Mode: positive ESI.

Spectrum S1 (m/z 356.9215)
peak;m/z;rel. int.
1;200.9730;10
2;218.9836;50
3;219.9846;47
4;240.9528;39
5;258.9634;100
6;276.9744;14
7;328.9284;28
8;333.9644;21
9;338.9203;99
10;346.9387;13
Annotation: Likely inorganic or metal-containing ion. Confidence 0.80. RT 0.5 min.

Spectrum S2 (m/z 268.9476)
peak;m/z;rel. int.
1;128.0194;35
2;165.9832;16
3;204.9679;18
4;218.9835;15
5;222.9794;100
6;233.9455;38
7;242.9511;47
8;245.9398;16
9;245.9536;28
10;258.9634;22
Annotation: Likely inorganic or metal-containing ion. Confidence 0.80. RT 0.6 min.

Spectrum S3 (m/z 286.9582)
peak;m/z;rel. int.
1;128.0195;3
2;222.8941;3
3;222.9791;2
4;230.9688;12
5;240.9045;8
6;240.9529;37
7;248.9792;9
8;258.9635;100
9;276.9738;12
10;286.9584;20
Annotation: Likely inorganic or metal-containing ion. Confidence 0.80. RT 0.5 min.

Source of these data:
Source given for the study: environmental samples
Mass spectrometer: Q Exactive
This injection: material: seawater dissolved organic matter; method: DDA acquisition, positive mode
Dataset: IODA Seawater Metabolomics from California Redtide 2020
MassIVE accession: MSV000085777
